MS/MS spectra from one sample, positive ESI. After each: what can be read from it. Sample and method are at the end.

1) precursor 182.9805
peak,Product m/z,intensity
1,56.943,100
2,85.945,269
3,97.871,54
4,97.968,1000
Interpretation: Reads as inorganic or metal-containing ion. This scan alone may not settle the call. (p = 0.78). It comes off at 2.5 min.

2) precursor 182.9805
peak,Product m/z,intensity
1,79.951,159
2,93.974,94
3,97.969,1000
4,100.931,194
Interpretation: Reads as inorganic or metal-containing ion. This scan alone may not settle the call. (p = 0.77). It comes off at 4.5 min.

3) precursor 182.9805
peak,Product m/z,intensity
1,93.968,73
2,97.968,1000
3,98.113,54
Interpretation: Reads as inorganic or metal-containing ion. This scan alone may not settle the call. (p = 0.73). It comes off at 8.0 min.

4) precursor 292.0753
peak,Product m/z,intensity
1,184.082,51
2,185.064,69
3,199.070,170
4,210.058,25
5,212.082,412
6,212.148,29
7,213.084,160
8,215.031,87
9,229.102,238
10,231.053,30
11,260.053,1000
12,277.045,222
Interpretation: Best ion formula, uncertain: C13H14N3O3S+. Much of the strong signal is not assigned to this ion. It comes off at 9.3 min.

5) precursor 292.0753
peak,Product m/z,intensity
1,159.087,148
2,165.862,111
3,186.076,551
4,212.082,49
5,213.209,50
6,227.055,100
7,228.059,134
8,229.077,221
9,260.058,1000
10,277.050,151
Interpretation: The ion is C13H14N3O3S+. This scan alone may not settle the call. Much of the strong signal is not assigned to this ion. It comes off at 9.6 min.

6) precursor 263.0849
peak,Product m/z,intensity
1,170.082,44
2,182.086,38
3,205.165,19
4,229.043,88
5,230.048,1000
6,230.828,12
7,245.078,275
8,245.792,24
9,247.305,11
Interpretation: C13H15N2O2S+; most likely C13H14N2O2S as [M+H]+. No structure assigned. (p = 0.85). It comes off at 10.7 min.
Structure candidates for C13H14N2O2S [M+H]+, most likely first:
COc1cc(-c2ccccn2)nc(CO)c1SC (46%)
something else (54%)
Peak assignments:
229.043 C12H9N2OS+

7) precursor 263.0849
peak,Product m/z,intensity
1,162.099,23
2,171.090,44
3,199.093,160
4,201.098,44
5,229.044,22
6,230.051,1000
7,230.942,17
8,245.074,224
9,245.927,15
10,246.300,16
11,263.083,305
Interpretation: C13H15N2O2S+; most likely C13H14N2O2S as [M+H]+. No structure assigned. (p = 0.88). It comes off at 10.9 min.
Structure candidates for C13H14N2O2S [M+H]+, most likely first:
COc1cc(-c2ccccn2)nc(CO)c1SC (46%)
something else (54%)
Peak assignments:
171.090 C11H11N2+
245.074 C13H13N2OS+
263.083 C13H15N2O2S+ (precursor)

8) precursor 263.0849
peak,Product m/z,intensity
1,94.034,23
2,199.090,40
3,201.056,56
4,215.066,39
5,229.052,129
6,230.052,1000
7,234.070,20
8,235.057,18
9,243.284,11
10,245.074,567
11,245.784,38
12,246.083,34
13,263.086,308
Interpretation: C13H15N2O2S+; most likely C13H14N2O2S as [M+H]+. No structure assigned. (p = 0.87). It comes off at 11.0 min.
Structure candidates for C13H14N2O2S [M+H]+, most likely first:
COc1cc(-c2ccccn2)nc(CO)c1SC (46%)
something else (54%)
Peak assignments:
245.074 C13H13N2OS+
263.086 C13H15N2O2S+ (precursor)

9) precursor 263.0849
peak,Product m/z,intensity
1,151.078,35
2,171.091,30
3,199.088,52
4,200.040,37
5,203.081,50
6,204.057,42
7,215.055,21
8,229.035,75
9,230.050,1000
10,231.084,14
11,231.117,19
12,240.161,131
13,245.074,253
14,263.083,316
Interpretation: C13H15N2O2S+; most likely C13H14N2O2S as [M+H]+. No structure assigned. (p = 0.88). It comes off at 11.2 min.
Structure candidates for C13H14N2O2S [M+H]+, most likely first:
COc1cc(-c2ccccn2)nc(CO)c1SC (46%)
something else (54%)
Peak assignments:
203.081 C11H11N2O2+
245.074 C13H13N2OS+
263.083 C13H15N2O2S+ (precursor)

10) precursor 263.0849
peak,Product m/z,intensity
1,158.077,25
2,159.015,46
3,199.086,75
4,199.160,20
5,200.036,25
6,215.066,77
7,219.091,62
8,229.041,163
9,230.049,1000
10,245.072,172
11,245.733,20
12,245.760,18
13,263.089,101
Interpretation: C13H15N2O2S+; most likely C13H14N2O2S as [M+H]+. No structure assigned. (p = 0.88). It comes off at 11.2 min.
Structure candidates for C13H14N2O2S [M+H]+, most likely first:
COc1cc(-c2ccccn2)nc(CO)c1SC (46%)
something else (54%)
Peak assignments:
199.086 C12H11N2O+
215.066 C12H11N2S+
229.041 C12H9N2OS+
245.072 C13H13N2OS+

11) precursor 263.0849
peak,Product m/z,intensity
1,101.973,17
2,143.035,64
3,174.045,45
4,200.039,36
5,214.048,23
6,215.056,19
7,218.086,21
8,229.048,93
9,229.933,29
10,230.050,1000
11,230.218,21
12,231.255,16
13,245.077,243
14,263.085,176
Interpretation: Formula candidates: C9H15N2O7+ (score 0.12, explains 59%). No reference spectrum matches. It comes off at 11.4 min.

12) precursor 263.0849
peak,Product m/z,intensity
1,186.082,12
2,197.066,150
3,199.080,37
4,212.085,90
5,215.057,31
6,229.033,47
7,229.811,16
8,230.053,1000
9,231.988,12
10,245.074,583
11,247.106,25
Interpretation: C13H15N2O2S+; most likely C13H14N2O2S as [M+H]+. No structure assigned. This scan alone may not settle the call. (p = 0.84). It comes off at 11.6 min.
Structure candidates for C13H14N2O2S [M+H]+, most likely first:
COc1cc(-c2ccccn2)nc(CO)c1SC (38%)
something else (62%)
Peak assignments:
245.074 C13H13N2OS+

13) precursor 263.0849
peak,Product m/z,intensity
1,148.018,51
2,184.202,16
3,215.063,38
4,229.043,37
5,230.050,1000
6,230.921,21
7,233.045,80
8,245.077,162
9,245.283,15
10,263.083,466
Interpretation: C13H15N2O2S+; most likely C13H14N2O2S as [M+H]+. No structure assigned. (p = 0.89). It comes off at 11.6 min.
Structure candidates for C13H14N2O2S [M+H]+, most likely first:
COc1cc(-c2ccccn2)nc(CO)c1SC (46%)
something else (54%)

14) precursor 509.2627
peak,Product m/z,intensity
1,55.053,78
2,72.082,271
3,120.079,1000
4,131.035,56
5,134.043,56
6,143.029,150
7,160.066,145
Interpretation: Small ions: 72.082 C4H10N+, 55.053 C4H7+. No confident formula. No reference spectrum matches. It comes off at 11.9 min.

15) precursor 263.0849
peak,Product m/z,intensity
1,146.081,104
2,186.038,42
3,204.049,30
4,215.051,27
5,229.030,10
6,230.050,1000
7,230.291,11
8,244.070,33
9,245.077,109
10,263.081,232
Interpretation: C13H15N2O2S+; most likely C13H14N2O2S as [M+H]+. No structure assigned. (p = 0.88). It comes off at 12.1 min.
Structure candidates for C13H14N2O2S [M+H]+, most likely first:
COc1cc(-c2ccccn2)nc(CO)c1SC (46%)
something else (54%)
Peak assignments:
186.038 C11H8NS+
245.077 C13H13N2OS+
263.081 C13H15N2O2S+ (precursor)

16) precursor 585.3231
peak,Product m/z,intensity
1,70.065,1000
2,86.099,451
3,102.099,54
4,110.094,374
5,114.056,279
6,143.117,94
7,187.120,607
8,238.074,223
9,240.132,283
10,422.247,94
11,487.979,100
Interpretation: Small ions: 114.056 C5H8NO2+, 70.065 C4H8N+. No confident formula. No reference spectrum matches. It comes off at 12.4 min.

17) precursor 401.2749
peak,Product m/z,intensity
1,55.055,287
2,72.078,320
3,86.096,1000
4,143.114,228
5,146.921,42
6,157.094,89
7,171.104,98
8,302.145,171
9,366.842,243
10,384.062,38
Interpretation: C19H37N4O5+; most likely C19H36N4O5 as [M+H]+. No structure assigned. Class: Polypeptides. This scan alone may not settle the call. (p = 0.88). It comes off at 12.6 min.
Peak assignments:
55.055 C4H7+
86.096 C5H12N+

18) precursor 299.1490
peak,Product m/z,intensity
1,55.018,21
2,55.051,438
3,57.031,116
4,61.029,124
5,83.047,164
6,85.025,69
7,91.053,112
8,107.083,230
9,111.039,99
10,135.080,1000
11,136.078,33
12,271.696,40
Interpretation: C15H23O6+; most likely C15H22O6 as [M+H]+. No structure assigned. This scan alone may not settle the call. (p = 0.81). It comes off at 12.7 min.
Peak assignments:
61.029 C2H5O2+
83.047 C5H7O+
91.053 C7H7+
135.080 C9H11O+

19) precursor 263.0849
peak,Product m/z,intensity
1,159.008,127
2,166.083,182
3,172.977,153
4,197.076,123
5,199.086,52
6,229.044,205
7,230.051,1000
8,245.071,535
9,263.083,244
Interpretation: C13H15N2O2S+; most likely C13H14N2O2S as [M+H]+. No structure assigned. (p = 0.87). It comes off at 12.7 min.
Structure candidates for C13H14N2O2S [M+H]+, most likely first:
COc1cc(-c2ccccn2)nc(CO)c1SC (46%)
something else (54%)
Peak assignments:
197.076 C9H13N2OS+
199.086 C12H11N2O+
229.044 C12H9N2OS+
263.083 C13H15N2O2S+ (precursor)

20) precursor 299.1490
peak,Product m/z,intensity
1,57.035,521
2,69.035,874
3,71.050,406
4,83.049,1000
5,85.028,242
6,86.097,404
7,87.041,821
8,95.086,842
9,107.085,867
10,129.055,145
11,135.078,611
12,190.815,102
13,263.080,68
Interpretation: Small ions: 95.086 C7H11+, 86.097 C5H12N+, 57.035 C3H5O+. No confident formula. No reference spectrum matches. It comes off at 12.8 min.

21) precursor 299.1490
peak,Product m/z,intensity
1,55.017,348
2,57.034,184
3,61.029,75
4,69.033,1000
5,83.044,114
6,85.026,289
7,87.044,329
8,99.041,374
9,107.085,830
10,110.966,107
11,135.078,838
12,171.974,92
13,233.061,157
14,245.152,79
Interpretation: Best ion formula, uncertain: C15H23O6+. (p = 0.85). It comes off at 12.9 min.
Peak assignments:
55.017 C3H3O+
57.034 C3H5O+
61.029 C2H5O2+
69.033 C4H5O+
87.044 C4H7O2+
107.085 C8H11+

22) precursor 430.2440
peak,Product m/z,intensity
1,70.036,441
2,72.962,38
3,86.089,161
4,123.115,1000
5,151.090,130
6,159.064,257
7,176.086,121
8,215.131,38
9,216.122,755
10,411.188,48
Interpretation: Likely COC(=O)CCC(=O)OCCN1C(C)(C)CC(OC(=O)CCC(=O)OC)CC1(C)C (C21H35NO8, [M+H]+). This scan alone may not settle the call. (p = 0.73). It comes off at 12.9 min.
Structure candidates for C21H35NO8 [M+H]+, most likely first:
COC(=O)CCC(=O)OCCN1C(C)(C)CC(OC(=O)CCC(=O)OC)CC1(C)C (73%)
something else (27%)
Peak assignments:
123.115 C9H15+
159.064 C7H11O4+ from *CCOC(=O)CCC(=O)OC
216.122 C10H18NO4+

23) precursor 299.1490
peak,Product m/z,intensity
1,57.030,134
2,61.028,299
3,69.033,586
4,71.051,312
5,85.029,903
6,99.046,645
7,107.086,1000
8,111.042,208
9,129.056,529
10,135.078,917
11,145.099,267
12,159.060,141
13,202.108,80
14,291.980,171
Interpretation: C15H23O6+; most likely C15H22O6 as [M+H]+. No structure assigned. This scan alone may not settle the call. (p = 0.81). It comes off at 13.0 min.
Peak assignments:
61.028 C2H5O2+
69.033 C4H5O+
85.029 C4H5O2+
107.086 C8H11+
111.042 C6H7O2+
129.056 C6H9O3+

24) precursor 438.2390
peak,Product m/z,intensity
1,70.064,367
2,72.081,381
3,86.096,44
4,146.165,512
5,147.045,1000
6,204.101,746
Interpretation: [M+H]+ of C25H31N3O4; a weak lead is Dicoumaroyl Spermidine, O=C(C=Cc1ccc(O)cc1)NCCCCNCCCNC(=O)C=Cc1ccc(O)cc1 or something close to it. (p = 0.59). It comes off at 13.1 min.
Structure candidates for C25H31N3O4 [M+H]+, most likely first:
Dicoumaroyl Spermidine, O=C(C=Cc1ccc(O)cc1)NCCCCNCCCNC(=O)C=Cc1ccc(O)cc1 (48%)
O=C1CC(c2ccc(O)cc2)NCCCN(C(=O)C=Cc2ccc(O)cc2)CCCCN1 (9%)
O=C1CC(c2ccc(O)cc2)NCCCCN(C(=O)C=Cc2ccc(O)cc2)CCCN1 (in silico) (3%)
something else (40%)
Peak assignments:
70.064 C4H8N+
72.081 C4H10N+
86.096 C5H12N+
146.165 C7H20N3+
147.045 C9H7O2+
204.101 C12H14NO2+

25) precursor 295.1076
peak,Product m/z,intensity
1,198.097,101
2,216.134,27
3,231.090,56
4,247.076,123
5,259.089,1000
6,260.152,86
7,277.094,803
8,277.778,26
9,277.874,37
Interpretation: C17H15N2O3+; most likely C17H14N2O3 as [M+H]+. No structure assigned. (p = 0.90). It comes off at 13.1 min.
Peak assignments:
231.090 C16H11N2+
259.089 C17H11N2O+
277.094 C17H13N2O2+

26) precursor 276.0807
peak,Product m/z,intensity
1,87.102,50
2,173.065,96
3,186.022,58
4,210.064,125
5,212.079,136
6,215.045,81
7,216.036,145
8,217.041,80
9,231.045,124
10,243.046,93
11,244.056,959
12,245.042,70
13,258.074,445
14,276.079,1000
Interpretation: [M+H]+ of C13H13N3O2S; best candidate, uncertain: Collismycin A, COc1cc(-c2ccccn2)nc(C=NO)c1SC. (p = 0.60). It comes off at 13.1 min.
Structure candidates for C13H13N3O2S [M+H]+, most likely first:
Collismycin A, COc1cc(-c2ccccn2)nc(C=NO)c1SC (60%)
something else (40%)
Peak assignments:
210.064 C12H8N3O+
212.079 C12H10N3O+
217.041 C11H9N2OS+
244.056 C12H10N3OS+
276.079 C13H14N3O2S+ (precursor)

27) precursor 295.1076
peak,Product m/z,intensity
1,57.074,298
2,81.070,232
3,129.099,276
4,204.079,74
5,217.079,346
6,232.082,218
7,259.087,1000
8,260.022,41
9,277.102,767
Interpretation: Best ion formula, uncertain: C17H15N2O3+. This scan alone may not settle the call. Much of the strong signal is not assigned to this ion. It comes off at 13.1 min.

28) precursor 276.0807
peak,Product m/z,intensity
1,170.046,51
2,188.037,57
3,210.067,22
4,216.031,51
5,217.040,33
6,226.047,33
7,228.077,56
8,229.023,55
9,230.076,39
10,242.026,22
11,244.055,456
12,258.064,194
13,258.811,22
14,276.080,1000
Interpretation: [M+H]+ of C13H13N3O2S; best candidate, uncertain: Collismycin A, COc1cc(-c2ccccn2)nc(C=NO)c1SC. (p = 0.60). It comes off at 13.1 min.
Structure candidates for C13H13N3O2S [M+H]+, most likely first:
Collismycin A, COc1cc(-c2ccccn2)nc(C=NO)c1SC (60%)
something else (40%)
Peak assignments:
217.040 C11H9N2OS+
228.077 C12H10N3O2+
230.076 C12H12N3S+
244.055 C12H10N3OS+
276.080 C13H14N3O2S+ (precursor)

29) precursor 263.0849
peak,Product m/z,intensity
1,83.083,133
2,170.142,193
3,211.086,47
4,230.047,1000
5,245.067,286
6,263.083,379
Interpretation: Best ion formula, uncertain: C13H15N2O2S+. This scan alone may not settle the call. Much of the strong signal is not assigned to this ion. It comes off at 13.1 min.

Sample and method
Species: Nocardia sp.
MS platform: 6530A Q-TOF LC/MS
Latitude and longitude as deposited: 26.59 N, 102.03 W
Strain: CC227C
Title: Mexican Actinobacterial Isolates
Tags: Streptomyces, Nocardia, Natural products
